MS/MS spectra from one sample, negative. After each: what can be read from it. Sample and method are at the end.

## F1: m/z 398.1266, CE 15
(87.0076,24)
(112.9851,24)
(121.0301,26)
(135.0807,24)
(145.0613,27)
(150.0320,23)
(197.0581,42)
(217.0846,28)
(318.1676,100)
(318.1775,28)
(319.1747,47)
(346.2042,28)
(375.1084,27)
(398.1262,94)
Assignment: No formula scored well. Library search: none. Elutes at 308 s.

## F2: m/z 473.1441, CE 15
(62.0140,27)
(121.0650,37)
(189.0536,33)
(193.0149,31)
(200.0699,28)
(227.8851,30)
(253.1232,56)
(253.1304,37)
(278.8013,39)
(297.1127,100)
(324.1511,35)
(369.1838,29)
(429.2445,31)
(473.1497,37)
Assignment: Losses from the precursor: C6H8O6 to 297.1127. Best ion formula, uncertain: C24H25O10-. This scan alone may not settle the call. Much of the strong signal is not assigned to this ion. Elutes at 343 s.

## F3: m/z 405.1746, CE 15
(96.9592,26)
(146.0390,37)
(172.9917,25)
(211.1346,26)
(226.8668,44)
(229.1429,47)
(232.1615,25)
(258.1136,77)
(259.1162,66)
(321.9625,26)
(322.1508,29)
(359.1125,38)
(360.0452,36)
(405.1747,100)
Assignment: Losses from the precursor: C6H10O4 to 259.1162, C6H8O6 to 229.1429. Best ion formula, uncertain: C18H29O10-. This scan alone may not settle the call. Much of the strong signal is not assigned to this ion. Elutes at 302 s.

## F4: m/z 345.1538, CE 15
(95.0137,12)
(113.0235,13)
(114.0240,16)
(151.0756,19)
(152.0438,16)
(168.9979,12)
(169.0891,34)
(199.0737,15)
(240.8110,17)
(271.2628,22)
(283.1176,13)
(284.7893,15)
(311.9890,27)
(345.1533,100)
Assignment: Best ion formula, uncertain: C16H25O8-. This scan alone may not settle the call. Much of the strong signal is not assigned to this ion. Elutes at 267 s.

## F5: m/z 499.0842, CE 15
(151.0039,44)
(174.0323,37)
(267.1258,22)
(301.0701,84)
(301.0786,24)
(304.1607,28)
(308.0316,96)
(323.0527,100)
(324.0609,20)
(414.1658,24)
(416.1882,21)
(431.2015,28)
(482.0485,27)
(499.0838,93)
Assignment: Losses from the precursor: C6H8O6 to 323.0527. Likely formula C22H22O12 ([M+Na-2H]-, ion C22H20NaO12-). This ion alone may not settle the call. Elutes at 318 s.

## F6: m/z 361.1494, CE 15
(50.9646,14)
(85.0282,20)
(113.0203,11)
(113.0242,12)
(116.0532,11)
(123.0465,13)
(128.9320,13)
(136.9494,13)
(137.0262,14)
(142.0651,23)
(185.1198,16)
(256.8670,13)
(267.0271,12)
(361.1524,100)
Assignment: Losses from the precursor: C6H8O6 to 185.1198. Peaks explained: 185.1198 C10H17O3-, 123.0465 C7H7O2-, 113.0242 C5H5O3-. Best ion formula, uncertain: C16H25O9-. Elutes at 226 s.

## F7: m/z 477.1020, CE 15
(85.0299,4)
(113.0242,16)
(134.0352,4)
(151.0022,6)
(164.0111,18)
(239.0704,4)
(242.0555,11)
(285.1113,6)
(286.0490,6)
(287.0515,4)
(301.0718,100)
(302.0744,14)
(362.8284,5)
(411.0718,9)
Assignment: Losses from the precursor: C6H8O6 to 301.0718. Main product ions: 411.0718 C21H15O9-, 301.0718 C16H13O6-, 285.1113 C17H17O4-, 239.0704 C15H11O3-, 113.0242 C5H5O3-, 85.0299 C4H5O2-. Likely formula C22H22O12 ([M-H]-, ion C22H21O12-). Elutes at 296 s.
Possible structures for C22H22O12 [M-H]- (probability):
  Hesperetin 7-O-glucuronide, COc1ccc(C2CC(=O)c3c(O)cc(OC4OC(C(=O)O)C(O)C(O)C4O)cc3O2)cc1O, p=10%
  other, p=90%

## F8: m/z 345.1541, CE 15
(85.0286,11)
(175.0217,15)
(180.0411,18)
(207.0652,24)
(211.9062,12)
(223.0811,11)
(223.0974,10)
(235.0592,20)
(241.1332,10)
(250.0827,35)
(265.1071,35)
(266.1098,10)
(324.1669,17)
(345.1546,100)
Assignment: Composition C16H25O8-; not identified further. This scan alone may not settle the call. Elutes at 300 s.

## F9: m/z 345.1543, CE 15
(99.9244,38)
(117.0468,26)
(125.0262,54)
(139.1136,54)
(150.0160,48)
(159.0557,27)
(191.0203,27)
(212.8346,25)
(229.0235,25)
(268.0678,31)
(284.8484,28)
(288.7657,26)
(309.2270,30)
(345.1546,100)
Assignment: Best ion formula, uncertain: C16H25O8-. This scan alone may not settle the call. Much of the strong signal is not assigned to this ion. Elutes at 220 s.

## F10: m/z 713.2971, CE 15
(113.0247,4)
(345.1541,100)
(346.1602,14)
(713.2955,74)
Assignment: Ranked ion formulas (unconfirmed): C41H45O11-, score 0.28; C29H49N2O18-, score 0.27. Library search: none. Elutes at 291 s.

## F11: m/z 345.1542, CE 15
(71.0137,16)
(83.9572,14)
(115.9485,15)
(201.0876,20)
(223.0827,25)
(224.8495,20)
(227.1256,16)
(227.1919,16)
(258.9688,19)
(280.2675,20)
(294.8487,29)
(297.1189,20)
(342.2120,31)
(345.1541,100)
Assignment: Best ion formula, uncertain: C16H25O8-. This scan alone may not settle the call. Much of the strong signal is not assigned to this ion. Elutes at 233 s.

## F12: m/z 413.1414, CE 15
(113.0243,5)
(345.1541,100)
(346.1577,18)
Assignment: Likely formula C16H26O8 ([M-H+HCOONa]-, ion C17H26NaO10-). This ion alone may not settle the call. Elutes at 276 s.

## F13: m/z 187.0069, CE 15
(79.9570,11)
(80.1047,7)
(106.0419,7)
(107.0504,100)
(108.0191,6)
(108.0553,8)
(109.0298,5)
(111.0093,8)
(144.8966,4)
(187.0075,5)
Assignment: Losses from the precursor: SO3 to 107.0504. Fragments: 111.0093 C5H3O3-, 109.0298 C6H5O2-, 107.0504 C7H7O-. Likely p-Cresol sulfate, Cc1ccc(OS(=O)(=O)O)cc1 (C7H8O4S, [M-H]-). Likely class: Organic sulfuric acids and derivatives. Elutes at 218 s.
Possible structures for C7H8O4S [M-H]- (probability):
  p-Cresol sulfate, Cc1ccc(OS(=O)(=O)O)cc1, p=82%
  other, p=18%

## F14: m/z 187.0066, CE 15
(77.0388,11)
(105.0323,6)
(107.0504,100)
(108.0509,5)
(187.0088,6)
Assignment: Losses from the precursor: SO3 to 107.0504. Likely p-Cresol sulfate, Cc1ccc(OS(=O)(=O)O)cc1 (C7H8O4S, [M-H]-). Likely class: Organic sulfuric acids and derivatives. This scan alone may not settle the call. Elutes at 210 s.
Possible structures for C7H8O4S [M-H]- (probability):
  p-Cresol sulfate, Cc1ccc(OS(=O)(=O)O)cc1, p=78%
  other, p=22%

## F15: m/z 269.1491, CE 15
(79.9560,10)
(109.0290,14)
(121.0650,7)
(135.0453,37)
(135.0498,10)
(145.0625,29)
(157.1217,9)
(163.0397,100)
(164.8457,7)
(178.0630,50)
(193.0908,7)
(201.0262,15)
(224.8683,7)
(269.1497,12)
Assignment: Composition C13H21N2O4-; not identified further. This scan alone may not settle the call. Elutes at 279 s.

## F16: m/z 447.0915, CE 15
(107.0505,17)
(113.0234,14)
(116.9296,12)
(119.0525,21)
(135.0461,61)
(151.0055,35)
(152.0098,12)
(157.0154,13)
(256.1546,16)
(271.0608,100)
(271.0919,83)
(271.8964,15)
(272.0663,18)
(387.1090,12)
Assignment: Losses from the precursor: C6H8O6 to 271.0608. Best ion formula, uncertain: C21H19O11-. This scan alone may not settle the call. Elutes at 240 s.

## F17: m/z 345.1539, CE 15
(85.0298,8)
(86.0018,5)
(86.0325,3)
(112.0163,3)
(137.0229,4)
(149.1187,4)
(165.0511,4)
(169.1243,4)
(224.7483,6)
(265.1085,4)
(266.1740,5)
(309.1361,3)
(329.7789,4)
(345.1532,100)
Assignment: Losses from the precursor: C6H8O6 to 169.1243. Best ion formula, uncertain: C16H25O8-. This scan alone may not settle the call. Elutes at 306 s.

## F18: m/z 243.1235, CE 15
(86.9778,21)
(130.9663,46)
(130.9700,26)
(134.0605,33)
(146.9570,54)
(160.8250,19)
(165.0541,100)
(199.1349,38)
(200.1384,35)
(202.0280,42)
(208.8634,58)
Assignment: Losses from the precursor: CO2 to 199.1349. Composition C12H19O5-; not identified further. This scan alone may not settle the call. Much of the strong signal is not assigned to this ion. Elutes at 319 s.

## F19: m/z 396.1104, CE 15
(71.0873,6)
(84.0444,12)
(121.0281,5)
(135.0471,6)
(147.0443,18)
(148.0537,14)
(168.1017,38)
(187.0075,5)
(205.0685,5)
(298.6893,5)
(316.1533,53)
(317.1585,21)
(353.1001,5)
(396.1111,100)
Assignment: Losses from the precursor: SO3 to 316.1533. No formula scored well. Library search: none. Elutes at 261 s.

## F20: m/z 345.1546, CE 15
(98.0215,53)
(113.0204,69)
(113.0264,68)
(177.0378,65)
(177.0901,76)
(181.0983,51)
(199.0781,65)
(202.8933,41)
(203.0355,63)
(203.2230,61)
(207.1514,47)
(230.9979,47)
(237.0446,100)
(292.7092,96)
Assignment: Best ion formula, uncertain: C16H25O8-. This scan alone may not settle the call. Much of the strong signal is not assigned to this ion. Elutes at 206 s.

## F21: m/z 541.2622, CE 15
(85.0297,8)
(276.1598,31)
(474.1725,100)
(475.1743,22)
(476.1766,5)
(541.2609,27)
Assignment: Best ion formula, uncertain: C27H41O11-. This scan alone may not settle the call. Much of the strong signal is not assigned to this ion. Elutes at 355 s.

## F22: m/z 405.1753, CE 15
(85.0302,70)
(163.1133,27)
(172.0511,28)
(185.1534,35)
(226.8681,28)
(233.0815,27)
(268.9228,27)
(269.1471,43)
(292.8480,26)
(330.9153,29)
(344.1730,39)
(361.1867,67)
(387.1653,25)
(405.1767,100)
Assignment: Losses from the precursor: H2O to 387.1653, CO2 to 361.1867. Best ion formula, uncertain: C18H29O10-. This scan alone may not settle the call. Much of the strong signal is not assigned to this ion. Elutes at 293 s.

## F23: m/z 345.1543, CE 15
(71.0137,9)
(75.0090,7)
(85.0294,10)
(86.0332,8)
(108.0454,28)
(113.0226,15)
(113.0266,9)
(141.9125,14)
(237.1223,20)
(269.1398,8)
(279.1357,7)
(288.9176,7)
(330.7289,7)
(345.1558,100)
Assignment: Composition C16H25O8-; not identified further. This scan alone may not settle the call. Elutes at 281 s.

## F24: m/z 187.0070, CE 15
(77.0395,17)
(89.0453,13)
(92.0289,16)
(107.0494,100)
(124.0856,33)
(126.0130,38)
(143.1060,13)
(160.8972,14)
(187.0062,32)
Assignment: Losses from the precursor: SO3 to 107.0494. Assigned ions: 107.0494 C7H7O-, 77.0395 C6H5-. Likely formula C7H8O4S ([M-H]-, ion C7H7O4S-). Elutes at 251 s.

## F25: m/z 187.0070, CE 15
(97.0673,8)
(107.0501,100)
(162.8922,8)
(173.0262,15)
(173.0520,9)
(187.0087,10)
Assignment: Losses from the precursor: SO3 to 107.0501. Best ion formula, uncertain: C7H7O4S-. Elutes at 244 s.
Possible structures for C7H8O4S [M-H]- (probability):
  p-Cresol sulfate, Cc1ccc(OS(=O)(=O)O)cc1, p=26%
  o-cresol sulfate, Cc1ccccc1OS(=O)(=O)O, p=5%
  other, p=69%

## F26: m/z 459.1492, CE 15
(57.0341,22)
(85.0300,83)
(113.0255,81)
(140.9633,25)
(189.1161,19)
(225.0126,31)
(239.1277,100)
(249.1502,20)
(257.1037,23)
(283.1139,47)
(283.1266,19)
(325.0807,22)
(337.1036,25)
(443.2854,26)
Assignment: Best ion formula, uncertain: C20H27O12-. This scan alone may not settle the call. Elutes at 246 s.

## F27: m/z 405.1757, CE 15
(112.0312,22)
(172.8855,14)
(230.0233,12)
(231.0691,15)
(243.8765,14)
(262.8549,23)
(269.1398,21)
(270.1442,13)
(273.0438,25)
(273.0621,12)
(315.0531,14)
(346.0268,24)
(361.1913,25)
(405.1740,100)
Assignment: Best ion formula, uncertain: C18H29O10-. This scan alone may not settle the call. Elutes at 287 s.

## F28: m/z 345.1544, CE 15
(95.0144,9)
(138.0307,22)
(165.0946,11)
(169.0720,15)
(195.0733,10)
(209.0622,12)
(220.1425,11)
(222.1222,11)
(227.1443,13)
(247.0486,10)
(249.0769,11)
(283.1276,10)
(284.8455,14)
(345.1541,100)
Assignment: Best ion formula, uncertain: C16H25O8-. This scan alone may not settle the call. Elutes at 242 s.

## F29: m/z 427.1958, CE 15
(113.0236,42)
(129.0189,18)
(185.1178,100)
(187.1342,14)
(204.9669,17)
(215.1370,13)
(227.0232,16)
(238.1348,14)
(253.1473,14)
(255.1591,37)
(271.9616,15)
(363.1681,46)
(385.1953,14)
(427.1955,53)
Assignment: No formula scored well. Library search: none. Elutes at 207 s.

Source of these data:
MS platform: Waters SYNAPT G2-S
